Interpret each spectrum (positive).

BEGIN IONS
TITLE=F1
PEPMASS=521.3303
109.1011 30 C8H13+
127.1120 61 C8H15O+
151.1147 13
153.1228 33
169.1211 29 C10H17O2+
171.1397 33
187.1321 100 C10H19O3+
189.1477 23 C10H21O3+
265.1402 12
376.2777 12
501.3195 14
505.3248 13
518.3438 12
519.3253 25
END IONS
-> Tentative composition C26H49O10+. RT = 5.4 min

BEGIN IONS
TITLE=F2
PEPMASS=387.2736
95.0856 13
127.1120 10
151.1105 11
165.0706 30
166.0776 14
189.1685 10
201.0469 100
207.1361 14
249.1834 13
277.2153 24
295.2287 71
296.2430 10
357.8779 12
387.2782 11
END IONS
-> Ion formula C21H39O6+; adduct and structure open. A better scan would help confirm this. RT = 4.3 min

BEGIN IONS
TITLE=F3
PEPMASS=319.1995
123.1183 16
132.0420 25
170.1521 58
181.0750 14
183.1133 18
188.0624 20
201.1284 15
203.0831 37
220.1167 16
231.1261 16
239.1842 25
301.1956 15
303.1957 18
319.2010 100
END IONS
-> Unknown. RT = 3.8 min

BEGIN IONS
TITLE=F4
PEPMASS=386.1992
160.0623 4
163.0527 4
164.0635 3
165.0692 25 C13H9+
166.0779 39 C13H10+•
167.0832 2
193.0763 2
201.0457 100 C13H10Cl+
202.0494 4
206.1947 2
305.1284 2
368.1911 3
384.2026 3
386.1950 11 precursor
END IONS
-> C22H29ClN3O+; most likely C22H28ClN3O as [M+H]+. No structure assigned. Likely class: Benzene and substituted derivatives. RT = 4.2 min

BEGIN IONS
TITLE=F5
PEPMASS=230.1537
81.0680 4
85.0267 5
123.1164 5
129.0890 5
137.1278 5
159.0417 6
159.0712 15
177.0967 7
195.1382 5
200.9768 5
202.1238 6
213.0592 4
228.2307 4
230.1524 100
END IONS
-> Ion formula C15H20NO+; adduct and structure open. A better scan would help confirm this. RT = 4.1 min

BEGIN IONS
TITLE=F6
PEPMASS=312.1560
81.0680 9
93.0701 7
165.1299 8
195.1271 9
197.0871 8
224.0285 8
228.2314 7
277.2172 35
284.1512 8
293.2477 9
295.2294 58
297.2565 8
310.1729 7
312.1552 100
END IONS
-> Low-mass fragments fit 93.0701 C7H9+. RT = 5.1 min

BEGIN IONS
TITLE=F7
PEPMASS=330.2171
81.0686 4
123.0759 4
133.1000 3
172.0610 3
174.0760 5
200.0560 4
270.0315 3
285.1982 5
287.2101 100 C18H27N2O+ (HNCO lost)
288.2161 10
297.1509 3
313.1929 30
314.1971 9
330.2147 15 precursor
END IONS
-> C19H28N3O2+; most likely C19H27N3O2 as [M+H]+. No structure assigned. RT = 4.5 min

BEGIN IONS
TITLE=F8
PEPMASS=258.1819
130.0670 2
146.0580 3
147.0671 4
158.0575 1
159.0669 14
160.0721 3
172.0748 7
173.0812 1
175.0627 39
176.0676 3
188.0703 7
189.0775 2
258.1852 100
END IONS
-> C17H24NO+; most likely C17H23NO as [M+H]+. No structure assigned. RT = 5.0 min

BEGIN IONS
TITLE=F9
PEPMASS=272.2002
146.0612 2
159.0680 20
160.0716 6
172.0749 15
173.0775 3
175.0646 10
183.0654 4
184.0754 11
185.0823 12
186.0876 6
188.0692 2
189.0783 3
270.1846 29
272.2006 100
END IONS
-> Tentative formulas, best first: C18H26NO+ (score 0.61, explains 36%). If right, neutral C18H25NO, [M+H]+. RT = 5.2 min

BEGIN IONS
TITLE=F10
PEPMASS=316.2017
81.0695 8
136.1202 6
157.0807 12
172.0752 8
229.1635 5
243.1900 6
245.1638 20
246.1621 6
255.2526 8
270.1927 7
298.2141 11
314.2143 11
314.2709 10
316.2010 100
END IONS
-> Tentative composition C18H26N3O2+. RT = 5.2 min

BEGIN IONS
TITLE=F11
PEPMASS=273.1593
144.0681 7
145.0758 5 C9H9N2+
159.0695 21
160.0715 9
170.0918 5
172.0806 5
173.0773 10
175.0633 6
186.0909 7 C12H12NO+ (C4H9NO lost)
212.1424 6 C15H18N+ (CH3NO2 lost)
229.1700 100 C15H21N2+ (CO2 lost)
230.1708 15
271.1866 22
273.1568 36 precursor
END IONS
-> C16H21N2O2+; most likely C16H20N2O2 as [M+H]+. No structure assigned. RT = 5.0 min

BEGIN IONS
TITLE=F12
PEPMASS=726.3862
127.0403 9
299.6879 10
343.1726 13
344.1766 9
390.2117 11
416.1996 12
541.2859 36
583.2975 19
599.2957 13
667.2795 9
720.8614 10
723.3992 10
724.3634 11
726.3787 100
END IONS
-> Not annotated. RT = 4.6 min

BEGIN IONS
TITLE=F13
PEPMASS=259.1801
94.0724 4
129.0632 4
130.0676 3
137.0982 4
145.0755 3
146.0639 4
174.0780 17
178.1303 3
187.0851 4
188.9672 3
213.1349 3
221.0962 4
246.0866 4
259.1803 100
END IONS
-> C16H23N2O+; most likely C16H22N2O as [M+H]+. No structure assigned. RT = 3.9 min

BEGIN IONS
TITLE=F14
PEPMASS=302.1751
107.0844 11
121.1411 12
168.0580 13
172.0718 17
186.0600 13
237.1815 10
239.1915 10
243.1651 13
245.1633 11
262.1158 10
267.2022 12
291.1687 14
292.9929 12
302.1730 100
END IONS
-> Ion formula C18H24NO3+; adduct and structure open. A better scan would help confirm this. RT = 4.5 min

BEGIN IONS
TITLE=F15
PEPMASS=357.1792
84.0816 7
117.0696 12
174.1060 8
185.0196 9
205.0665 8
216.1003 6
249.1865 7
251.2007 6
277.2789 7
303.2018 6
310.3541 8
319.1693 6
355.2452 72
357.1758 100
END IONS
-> Low-mass fragments fit 117.0696 C9H9+. RT = 4.7 min

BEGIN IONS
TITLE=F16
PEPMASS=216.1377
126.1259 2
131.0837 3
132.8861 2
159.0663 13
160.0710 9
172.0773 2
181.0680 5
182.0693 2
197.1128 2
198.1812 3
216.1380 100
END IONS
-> Tentative composition C14H18NO+. RT = 3.7 min

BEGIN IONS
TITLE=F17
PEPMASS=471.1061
87.0431 10
89.0608 7
115.0511 7
121.0990 8
133.0831 11
188.1455 7
204.1017 7
247.0476 100 C13H8N2NaO2+
248.0508 13
265.0581 10
341.2125 7
394.2217 8
395.1558 8
468.3191 9
END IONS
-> Likely phenazine-1-carboxylic acid, O=C(O)c1cccc2nc3ccccc3nc12 (C13H8N2O2, [2M+Na]+). Likely class: Diazanaphthalenes. This ion alone may not settle the call. RT = 3.9 min

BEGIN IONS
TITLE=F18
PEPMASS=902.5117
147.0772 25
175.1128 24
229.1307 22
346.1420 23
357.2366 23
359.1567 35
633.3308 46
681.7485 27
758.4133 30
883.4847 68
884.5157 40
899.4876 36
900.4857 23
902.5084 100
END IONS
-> Unknown. RT = 4.0 min

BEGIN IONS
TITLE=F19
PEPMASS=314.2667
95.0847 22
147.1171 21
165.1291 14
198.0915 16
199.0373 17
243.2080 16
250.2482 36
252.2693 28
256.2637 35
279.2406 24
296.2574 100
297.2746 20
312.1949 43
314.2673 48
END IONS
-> Low-mass fragments fit 95.0847 C7H11+. RT = 5.5 min

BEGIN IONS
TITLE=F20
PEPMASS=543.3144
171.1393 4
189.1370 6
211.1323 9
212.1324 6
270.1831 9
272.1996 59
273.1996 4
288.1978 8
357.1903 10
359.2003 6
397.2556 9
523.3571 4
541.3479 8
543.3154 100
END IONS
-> Tentative composition C26H48NaO10+. This ion alone may not settle the call. RT = 5.4 min

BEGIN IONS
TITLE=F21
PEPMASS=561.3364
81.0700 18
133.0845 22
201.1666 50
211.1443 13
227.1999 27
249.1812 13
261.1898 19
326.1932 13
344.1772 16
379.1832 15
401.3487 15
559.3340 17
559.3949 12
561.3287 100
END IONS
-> Low-mass fragments fit 81.0700 C6H9+. RT = 5.6 min

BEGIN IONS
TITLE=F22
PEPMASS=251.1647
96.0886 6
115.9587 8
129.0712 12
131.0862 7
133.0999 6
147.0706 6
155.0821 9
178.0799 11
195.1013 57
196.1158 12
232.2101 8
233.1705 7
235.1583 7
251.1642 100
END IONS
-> Ion formula C15H23O3+; adduct and structure open. A better scan would help confirm this. RT = 5.2 min

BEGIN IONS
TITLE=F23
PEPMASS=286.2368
83.0809 7
100.1115 100 C6H14N+
130.0528 7
145.1033 14
155.0237 7
156.0765 8
168.0926 7
175.1142 7
187.1022 7
213.1337 7
239.1793 7
242.0905 7
251.2031 10
286.2402 18 precursor
END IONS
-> Tentative composition C16H32NO3+. RT = 3.7 min

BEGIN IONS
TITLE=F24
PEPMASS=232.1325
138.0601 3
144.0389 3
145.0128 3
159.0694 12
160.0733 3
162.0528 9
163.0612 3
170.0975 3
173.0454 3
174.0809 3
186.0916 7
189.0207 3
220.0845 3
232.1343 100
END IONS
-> Ion formula C14H18NO2+; adduct and structure open. A better scan would help confirm this. RT = 3.9 min

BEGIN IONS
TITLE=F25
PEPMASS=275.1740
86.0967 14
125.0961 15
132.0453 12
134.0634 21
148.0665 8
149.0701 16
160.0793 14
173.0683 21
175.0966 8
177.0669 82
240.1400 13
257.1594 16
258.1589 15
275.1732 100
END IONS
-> Low-mass fragments fit 125.0961 C8H13O+, 86.0967 C5H12N+. Commonly read as 86.0967 (leucine or isoleucine immonium), though other structures fit. RT = 3.8 min

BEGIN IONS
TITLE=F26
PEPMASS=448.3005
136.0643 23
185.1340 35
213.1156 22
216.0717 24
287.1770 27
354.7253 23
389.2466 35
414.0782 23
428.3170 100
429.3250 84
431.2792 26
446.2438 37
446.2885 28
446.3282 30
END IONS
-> Unassigned. RT = 4.0 min

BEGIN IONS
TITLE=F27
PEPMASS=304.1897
132.0432 37 C8H6NO+
134.0597 40 C8H8NO+
135.1149 25
153.1270 46 C10H17O+
155.1422 17 C10H19O+
160.0389 34 C9H6NO2+
162.0554 21 C9H8NO2+
174.0558 29
178.0506 57
268.1700 19 C18H22NO+ (2 H2O lost)
286.1805 100 C18H24NO2+ (H2O lost)
302.2109 68
302.3000 18
304.1864 34
END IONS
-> Tentative composition C18H26NO3+. RT = 5.6 min

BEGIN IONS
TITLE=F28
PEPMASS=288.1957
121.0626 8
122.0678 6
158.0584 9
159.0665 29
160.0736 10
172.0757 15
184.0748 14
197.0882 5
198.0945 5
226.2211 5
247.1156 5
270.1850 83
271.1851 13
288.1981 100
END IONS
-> Precursor loses H2O to 270.1850. RT = 4.4 min

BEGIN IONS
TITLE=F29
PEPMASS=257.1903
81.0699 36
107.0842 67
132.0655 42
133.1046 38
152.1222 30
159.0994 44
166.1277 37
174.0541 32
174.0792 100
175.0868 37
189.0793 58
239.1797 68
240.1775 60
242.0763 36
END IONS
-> Precursor loses H2O to 239.1797, C3H9NO2 to 166.1277. Low-mass fragments fit 81.0699 C6H9+. RT = 3.9 min

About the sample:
Sample origin: Homo sapiens
Mass spectrometer: maXis
Study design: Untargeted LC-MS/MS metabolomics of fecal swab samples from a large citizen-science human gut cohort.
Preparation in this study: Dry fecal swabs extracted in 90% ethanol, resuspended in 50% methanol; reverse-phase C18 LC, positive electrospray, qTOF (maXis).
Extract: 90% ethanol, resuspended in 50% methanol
Clinical group: unhealthy (not otherwise specified)
Material: feces
Study: AmericanGut3K dataset
